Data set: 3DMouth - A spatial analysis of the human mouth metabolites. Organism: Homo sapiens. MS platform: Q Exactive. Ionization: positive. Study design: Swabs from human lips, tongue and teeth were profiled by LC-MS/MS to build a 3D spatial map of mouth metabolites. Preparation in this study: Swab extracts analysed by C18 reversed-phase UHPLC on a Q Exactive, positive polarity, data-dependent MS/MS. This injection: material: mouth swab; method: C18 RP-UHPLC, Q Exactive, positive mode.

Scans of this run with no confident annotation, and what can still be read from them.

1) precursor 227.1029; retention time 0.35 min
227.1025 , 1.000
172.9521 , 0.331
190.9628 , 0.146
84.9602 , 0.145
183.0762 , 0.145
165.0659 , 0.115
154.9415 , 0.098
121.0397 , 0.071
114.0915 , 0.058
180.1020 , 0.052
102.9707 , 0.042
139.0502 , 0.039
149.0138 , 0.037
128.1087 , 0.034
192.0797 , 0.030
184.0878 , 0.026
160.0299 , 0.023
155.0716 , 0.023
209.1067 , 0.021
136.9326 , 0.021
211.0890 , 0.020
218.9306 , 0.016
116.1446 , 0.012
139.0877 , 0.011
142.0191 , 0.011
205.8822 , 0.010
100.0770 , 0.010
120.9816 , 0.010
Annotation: Ion formula C10H15N2O4+; adduct and structure open. A better scan would help confirm this.

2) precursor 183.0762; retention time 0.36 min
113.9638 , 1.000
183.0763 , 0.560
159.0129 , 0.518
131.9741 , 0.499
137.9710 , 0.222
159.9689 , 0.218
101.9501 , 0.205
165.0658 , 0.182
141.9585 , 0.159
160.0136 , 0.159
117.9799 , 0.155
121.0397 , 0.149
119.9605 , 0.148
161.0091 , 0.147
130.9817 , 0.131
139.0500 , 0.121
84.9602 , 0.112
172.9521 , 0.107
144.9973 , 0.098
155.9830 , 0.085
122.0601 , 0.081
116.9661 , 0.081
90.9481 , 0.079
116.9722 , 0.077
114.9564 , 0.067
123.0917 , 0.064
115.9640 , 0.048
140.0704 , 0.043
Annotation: Ion formula probably C8H11N2O3+. Some main peaks are unassigned, so the spectrum may be mixed.

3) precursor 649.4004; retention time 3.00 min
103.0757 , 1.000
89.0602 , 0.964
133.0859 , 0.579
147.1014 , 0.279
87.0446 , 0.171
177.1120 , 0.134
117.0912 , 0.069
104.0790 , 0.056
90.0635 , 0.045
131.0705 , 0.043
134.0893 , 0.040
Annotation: [M+H]+ of C29H60O15; a weak lead is COCCOCCOCCOCCOCCOCCOCCOCCOCCOCCOCCOCCOCCOCCO or something close to it. Estimated probability 0.52.
Assigned peaks: 87.0446 C4H7O2+; 89.0602 C4H9O2+; 103.0757 C5H11O2+; 117.0912 C6H13O2+; 131.0705 C6H11O3+; 147.1014 C7H15O3+; 177.1120 C8H17O4+
Chance of each structure for C29H60O15 [M+H]+: COCCOCCOCCOCCOCCOCCOCCOCCOCCOCCOCCOCCOCCOCCO: 0.40; not listed: 0.60

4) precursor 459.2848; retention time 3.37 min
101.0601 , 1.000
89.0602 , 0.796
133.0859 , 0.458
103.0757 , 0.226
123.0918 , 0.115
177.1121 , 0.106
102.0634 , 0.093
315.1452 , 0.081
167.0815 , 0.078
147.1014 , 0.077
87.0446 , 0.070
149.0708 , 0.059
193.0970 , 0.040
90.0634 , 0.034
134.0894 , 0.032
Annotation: Low-mass fragments fit 123.0918 C7H11N2+, 89.0602 C4H9O2+, 87.0446 C4H7O2+.

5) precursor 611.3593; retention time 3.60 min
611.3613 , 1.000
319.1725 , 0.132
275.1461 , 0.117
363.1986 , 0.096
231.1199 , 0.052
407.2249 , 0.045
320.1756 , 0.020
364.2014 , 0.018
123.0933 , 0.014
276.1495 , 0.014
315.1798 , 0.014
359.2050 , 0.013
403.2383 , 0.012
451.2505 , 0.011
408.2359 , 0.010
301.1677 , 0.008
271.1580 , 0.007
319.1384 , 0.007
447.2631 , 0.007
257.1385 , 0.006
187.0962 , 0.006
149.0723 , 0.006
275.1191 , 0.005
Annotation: C27H56NaO13+; most likely C27H56O13 as [M+Na]+. No structure assigned. Likely class: Organooxygen compounds. This ion alone may not settle the call. Estimated probability 0.82.
Assigned peaks: 187.0962 C9H15O4+; 231.1199 C9H20NaO5+; 257.1385 C13H21O5+; 275.1461 C11H24NaO6+; 319.1725 C13H28NaO7+; 359.2050 C16H32NaO7+; 363.1986 C15H32NaO8+; 407.2249 C17H36NaO9+; 451.2505 C19H40NaO10+; 611.3613 C27H56NaO13+ precursor

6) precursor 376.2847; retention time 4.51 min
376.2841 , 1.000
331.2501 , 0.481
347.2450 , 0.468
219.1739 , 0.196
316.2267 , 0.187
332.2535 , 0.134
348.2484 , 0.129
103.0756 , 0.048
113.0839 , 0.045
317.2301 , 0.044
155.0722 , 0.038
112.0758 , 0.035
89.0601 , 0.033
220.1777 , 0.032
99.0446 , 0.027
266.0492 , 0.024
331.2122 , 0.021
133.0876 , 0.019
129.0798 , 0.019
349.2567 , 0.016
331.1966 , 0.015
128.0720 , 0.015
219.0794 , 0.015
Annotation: Ion formula probably C23H38NO3+. Estimated probability 0.56.
Assigned peaks: 99.0446 C5H7O2+; 103.0756 C5H11O2+; 112.0758 C6H10NO+; 219.1739 C15H23O+; 316.2267 C20H30NO2+ loss of C3H8O; 331.2501 C21H33NO2+•; 347.2450 C21H33NO3+•; 376.2841 C23H38NO3+ precursor

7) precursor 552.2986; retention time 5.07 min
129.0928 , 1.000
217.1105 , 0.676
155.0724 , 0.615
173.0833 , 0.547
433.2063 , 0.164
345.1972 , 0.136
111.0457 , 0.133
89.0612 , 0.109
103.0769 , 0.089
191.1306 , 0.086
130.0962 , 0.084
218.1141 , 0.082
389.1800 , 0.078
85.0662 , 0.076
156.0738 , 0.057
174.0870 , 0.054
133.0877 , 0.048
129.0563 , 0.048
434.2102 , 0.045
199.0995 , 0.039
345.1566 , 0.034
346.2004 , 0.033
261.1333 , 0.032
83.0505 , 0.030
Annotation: Ion formula probably C25H46NO12+. Estimated probability 0.66.
Assigned peaks: 173.0833 C11H11NO+•; 217.1105 C13H15NO2+•; 389.1800 C18H29O9+; 433.2063 C20H33O10+

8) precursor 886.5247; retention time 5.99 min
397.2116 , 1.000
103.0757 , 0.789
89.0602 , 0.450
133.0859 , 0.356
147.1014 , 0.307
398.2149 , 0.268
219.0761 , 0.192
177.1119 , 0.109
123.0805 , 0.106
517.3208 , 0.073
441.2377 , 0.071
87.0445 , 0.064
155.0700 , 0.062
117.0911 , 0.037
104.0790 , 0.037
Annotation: Ion formula probably C44H76N3O15+. Estimated probability 0.52.
Assigned peaks: 87.0445 C4H7O2+; 89.0602 C4H9O2+; 103.0757 C5H11O2+; 123.0805 C8H11O+; 147.1014 C7H15O3+; 177.1119 C8H17O4+; 219.0761 C11H11N2O3+; 397.2116 C23H29N2O4+; 441.2377 C25H33N2O5+; 517.3208 C23H49O12+

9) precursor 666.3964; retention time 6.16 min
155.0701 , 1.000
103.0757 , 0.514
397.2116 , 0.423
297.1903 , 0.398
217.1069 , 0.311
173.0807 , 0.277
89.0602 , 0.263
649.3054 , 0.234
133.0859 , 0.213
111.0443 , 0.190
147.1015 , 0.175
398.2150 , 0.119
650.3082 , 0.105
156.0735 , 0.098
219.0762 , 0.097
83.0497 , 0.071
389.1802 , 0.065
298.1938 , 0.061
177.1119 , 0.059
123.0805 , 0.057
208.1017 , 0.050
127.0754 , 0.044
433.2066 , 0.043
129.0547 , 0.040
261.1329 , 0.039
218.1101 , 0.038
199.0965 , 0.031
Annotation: Low-mass fragments fit 89.0602 C4H9O2+, 83.0497 C5H7O+.

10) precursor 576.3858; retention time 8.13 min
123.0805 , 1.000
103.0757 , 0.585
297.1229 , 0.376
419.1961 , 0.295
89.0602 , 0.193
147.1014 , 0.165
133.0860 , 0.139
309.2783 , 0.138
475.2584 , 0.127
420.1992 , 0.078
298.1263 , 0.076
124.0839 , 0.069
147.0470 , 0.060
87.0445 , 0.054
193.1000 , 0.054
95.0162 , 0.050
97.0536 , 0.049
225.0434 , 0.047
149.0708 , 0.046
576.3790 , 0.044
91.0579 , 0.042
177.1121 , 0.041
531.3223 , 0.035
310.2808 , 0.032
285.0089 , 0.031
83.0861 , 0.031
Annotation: Low-mass fragments fit 89.0602 C4H9O2+, 87.0445 C4H7O2+.

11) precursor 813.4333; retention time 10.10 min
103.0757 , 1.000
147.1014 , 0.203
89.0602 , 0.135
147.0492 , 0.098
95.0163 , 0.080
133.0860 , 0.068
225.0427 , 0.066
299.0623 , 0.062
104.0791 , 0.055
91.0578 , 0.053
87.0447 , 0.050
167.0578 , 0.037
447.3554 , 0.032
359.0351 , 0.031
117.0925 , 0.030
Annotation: Low-mass fragments fit 89.0602 C4H9O2+, 87.0447 C4H7O2+.
